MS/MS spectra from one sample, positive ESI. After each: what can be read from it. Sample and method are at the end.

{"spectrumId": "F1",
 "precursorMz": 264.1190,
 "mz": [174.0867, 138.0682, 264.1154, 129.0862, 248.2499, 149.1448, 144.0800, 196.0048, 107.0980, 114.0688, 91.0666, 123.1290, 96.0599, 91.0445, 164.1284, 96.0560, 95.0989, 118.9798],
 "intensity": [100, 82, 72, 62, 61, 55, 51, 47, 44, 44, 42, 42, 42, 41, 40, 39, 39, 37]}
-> Fragments with one fitting formula: 164.1284 C7H18NO3+. Retention 728 s. Collision energy 15.

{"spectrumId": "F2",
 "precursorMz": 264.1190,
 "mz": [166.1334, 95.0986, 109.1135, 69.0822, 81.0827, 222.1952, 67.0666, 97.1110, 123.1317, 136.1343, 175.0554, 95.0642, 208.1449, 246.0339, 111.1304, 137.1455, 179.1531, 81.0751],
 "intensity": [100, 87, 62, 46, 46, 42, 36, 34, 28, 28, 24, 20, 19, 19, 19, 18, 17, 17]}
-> No confident match or formula. Retention 732 s. Collision energy 15.

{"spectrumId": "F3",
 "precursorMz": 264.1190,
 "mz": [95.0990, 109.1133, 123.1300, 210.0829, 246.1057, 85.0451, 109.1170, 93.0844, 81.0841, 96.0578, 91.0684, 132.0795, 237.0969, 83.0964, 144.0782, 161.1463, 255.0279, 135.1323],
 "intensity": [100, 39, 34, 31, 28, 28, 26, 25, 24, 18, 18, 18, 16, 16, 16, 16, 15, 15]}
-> Best ion formula, uncertain: C14H18NO4+. This spectrum alone may not be enough to confirm it. Much of the strong signal is not assigned to this ion. Retention 745 s. Collision energy 15.

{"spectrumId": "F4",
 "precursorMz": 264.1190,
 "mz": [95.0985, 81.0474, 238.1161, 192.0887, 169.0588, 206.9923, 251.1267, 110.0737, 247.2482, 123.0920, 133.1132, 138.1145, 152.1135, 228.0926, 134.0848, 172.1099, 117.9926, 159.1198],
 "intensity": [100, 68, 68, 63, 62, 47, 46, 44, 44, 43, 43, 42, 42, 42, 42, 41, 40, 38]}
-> Unassigned. Retention 751 s. Collision energy 15.

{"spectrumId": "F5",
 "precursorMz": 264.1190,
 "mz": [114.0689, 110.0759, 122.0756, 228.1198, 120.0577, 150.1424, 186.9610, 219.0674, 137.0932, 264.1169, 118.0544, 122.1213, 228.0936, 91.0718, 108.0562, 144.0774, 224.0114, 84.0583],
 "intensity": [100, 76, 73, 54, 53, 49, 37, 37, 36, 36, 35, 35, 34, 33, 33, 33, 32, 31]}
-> Mass differences fit C6H12O6 to 84.0583. Retention 758 s. Collision energy 15.

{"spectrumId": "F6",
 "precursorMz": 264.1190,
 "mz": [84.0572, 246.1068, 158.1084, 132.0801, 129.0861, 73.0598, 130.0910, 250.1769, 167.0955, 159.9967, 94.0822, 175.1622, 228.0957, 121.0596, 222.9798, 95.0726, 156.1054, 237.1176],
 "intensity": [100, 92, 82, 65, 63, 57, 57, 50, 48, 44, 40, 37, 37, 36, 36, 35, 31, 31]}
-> Mass differences fit C6H12O6 to 84.0572. Retention 764 s. Collision energy 15.

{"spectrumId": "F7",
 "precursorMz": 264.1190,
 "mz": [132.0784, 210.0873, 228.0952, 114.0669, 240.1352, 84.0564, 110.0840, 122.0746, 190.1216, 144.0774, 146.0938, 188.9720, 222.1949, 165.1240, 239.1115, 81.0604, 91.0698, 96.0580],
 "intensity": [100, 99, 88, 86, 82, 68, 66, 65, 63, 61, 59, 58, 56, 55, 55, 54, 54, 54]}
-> Best ion formula, uncertain: C12H19NNaO4+. Retention 766 s. Collision energy 15.

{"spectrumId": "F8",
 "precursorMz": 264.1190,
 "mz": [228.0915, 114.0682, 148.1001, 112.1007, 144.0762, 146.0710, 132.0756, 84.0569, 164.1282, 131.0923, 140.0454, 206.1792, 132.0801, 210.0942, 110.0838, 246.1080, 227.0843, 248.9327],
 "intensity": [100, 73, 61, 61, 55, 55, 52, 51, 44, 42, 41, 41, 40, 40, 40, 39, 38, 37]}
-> Mass differences fit C6H12O6 to 84.0569. Fragments with one fitting formula: 164.1282 C7H18NO3+. Retention 768 s. Collision energy 15.

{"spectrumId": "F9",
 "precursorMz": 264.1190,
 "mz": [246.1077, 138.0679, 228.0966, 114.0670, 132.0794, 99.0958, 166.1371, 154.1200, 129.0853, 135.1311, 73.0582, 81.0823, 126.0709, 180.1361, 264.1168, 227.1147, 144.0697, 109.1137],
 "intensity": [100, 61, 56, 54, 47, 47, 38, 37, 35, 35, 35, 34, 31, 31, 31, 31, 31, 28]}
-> Mass differences fit C5H8O4 to 132.0794. Retention 770 s. Collision energy 15.

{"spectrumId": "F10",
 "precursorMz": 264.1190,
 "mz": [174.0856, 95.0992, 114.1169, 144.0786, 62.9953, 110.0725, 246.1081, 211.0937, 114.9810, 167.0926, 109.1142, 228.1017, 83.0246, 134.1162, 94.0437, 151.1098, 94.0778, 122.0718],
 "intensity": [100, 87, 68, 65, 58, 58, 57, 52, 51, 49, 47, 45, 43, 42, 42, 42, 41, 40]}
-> Fragments with one fitting formula: 174.0856 C6H12N3O3+, 134.1162 C6H16NO2+, 83.0246 C3H3N2O+. Retention 772 s. Collision energy 15.

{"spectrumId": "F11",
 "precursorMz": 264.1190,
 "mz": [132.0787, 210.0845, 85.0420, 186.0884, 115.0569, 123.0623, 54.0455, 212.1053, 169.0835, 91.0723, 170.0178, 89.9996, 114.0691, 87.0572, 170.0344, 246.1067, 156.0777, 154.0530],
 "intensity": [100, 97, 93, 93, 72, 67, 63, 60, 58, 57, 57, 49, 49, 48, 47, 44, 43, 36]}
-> Mass differences fit C5H8O4 to 132.0787. Retention 776 s. Collision energy 15.

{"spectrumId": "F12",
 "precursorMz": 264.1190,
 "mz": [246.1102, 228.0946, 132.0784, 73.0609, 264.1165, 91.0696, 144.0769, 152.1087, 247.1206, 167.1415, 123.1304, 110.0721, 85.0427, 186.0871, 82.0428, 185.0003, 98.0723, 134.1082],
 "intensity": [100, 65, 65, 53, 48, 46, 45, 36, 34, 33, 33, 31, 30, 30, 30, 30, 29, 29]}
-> Mass differences fit H2O to 246.1102, C5H8O4 to 132.0784. Retention 779 s. Collision energy 15.

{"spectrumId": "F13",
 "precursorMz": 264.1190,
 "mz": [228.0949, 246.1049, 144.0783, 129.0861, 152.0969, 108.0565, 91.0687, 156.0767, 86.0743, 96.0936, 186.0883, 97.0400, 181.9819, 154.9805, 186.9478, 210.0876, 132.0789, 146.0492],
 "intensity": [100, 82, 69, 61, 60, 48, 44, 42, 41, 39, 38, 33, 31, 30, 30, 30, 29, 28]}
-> Mass differences fit 3 H2O to 210.0876, C5H8O4 to 132.0789. Fragments with one fitting formula: 97.0400 C4H5N2O+. Retention 783 s. Collision energy 15.

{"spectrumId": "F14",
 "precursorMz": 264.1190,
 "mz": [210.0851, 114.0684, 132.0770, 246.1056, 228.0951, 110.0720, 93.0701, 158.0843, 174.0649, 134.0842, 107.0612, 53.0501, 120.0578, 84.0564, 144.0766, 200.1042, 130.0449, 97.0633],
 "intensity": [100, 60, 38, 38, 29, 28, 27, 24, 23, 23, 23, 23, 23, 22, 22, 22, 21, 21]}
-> Mass differences fit CH2O2 + H2O to 200.1042, C5H8O4 to 132.0770, C6H12O6 to 84.0564. Fragments with one fitting formula: 93.0701 C7H9+. Retention 785 s. Collision energy 15.

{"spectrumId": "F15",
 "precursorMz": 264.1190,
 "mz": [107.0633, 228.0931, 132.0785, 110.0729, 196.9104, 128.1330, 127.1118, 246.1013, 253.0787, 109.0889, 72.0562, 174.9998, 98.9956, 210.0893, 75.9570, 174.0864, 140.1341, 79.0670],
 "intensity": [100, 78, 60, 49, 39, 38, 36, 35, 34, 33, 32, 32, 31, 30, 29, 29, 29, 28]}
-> Mass differences fit 3 H2O to 210.0893, C5H8O4 to 132.0785. Fragments with one fitting formula: 127.1118 C8H15O+. Retention 787 s. Collision energy 15.

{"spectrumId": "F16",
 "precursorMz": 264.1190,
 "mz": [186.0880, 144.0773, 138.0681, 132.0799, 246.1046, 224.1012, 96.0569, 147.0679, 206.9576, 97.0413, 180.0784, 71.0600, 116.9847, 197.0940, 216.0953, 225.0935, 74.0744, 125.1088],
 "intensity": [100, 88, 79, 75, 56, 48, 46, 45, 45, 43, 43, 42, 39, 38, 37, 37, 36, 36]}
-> Fragments with one fitting formula: 71.0600 C3H7N2+. Retention 789 s. Collision energy 15.

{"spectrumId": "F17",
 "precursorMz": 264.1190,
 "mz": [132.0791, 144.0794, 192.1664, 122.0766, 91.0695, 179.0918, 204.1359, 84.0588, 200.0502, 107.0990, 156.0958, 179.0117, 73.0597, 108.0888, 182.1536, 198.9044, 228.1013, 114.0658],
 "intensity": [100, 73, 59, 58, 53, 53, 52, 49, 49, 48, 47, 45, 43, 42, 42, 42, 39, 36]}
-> Mass differences fit C5H8O4 to 132.0791. Retention 793 s. Collision energy 15.

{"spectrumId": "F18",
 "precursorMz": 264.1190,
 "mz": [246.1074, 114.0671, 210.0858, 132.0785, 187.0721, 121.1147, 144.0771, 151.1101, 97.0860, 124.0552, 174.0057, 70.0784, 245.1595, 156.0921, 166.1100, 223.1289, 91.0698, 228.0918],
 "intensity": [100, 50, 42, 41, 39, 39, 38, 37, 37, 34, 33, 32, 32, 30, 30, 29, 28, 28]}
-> Mass differences fit C5H8O4 to 132.0785. Retention 795 s. Collision energy 15.

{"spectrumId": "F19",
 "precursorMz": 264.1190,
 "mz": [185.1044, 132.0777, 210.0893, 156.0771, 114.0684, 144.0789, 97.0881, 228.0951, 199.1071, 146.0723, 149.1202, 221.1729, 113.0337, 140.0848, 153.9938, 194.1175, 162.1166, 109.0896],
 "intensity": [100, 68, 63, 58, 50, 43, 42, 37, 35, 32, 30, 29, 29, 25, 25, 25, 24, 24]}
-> Mass differences fit 3 H2O to 210.0893, C5H8O4 to 132.0777. Fragments with one fitting formula: 113.0337 C4H5N2O2+. Retention 802 s. Collision energy 15.

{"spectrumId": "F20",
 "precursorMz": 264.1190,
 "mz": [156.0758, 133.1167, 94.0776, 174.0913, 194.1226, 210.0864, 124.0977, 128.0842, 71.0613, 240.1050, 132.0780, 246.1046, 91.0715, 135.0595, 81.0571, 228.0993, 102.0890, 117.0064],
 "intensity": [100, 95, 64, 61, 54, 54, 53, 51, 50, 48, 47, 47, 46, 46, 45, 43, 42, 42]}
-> Best ion formula, uncertain: C14H18NO4+. This spectrum alone may not be enough to confirm it. Much of the strong signal is not assigned to this ion. Retention 804 s. Collision energy 15.

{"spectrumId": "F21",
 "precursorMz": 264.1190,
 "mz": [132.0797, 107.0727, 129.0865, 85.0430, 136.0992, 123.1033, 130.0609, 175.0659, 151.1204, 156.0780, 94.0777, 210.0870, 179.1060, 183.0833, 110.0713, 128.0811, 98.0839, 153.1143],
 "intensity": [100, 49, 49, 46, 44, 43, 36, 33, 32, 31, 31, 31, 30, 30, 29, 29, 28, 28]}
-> No annotation. Retention 806 s. Collision energy 15.

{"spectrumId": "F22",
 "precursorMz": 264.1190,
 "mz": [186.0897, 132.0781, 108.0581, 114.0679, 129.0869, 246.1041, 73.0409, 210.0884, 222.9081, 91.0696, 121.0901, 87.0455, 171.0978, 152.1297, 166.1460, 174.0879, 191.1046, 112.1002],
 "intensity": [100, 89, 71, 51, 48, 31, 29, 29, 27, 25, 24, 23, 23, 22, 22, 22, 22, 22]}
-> Mass differences fit 3 H2O to 210.0884, C5H8O4 to 132.0781. Retention 808 s. Collision energy 15.

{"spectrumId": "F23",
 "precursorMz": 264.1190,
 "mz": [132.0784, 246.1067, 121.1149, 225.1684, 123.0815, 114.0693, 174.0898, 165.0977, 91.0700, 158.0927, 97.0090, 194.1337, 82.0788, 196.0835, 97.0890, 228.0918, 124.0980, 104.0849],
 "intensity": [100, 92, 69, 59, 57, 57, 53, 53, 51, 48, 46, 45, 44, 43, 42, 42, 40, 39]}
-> Mass differences fit C5H8O4 to 132.0784. Retention 810 s. Collision energy 15.

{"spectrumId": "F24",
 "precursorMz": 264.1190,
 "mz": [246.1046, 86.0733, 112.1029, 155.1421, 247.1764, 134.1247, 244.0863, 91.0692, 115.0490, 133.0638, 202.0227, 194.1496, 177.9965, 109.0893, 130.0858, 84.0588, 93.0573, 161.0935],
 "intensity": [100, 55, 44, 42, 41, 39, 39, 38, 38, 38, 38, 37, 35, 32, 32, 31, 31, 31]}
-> Fragments with one fitting formula: 115.0490 C4H7N2O2+. Retention 833 s. Collision energy 15.

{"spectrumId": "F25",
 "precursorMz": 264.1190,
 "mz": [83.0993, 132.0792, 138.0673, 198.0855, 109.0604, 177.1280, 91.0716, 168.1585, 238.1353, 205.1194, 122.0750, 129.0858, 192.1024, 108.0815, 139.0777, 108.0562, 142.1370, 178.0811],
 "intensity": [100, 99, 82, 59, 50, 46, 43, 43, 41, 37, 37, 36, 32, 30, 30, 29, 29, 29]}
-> Mass differences fit C5H8O4 to 132.0792. Fragments with one fitting formula: 108.0815 C7H10N+. Retention 837 s. Collision energy 15.

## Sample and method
Instrument: Waters SYNAPT G2-S
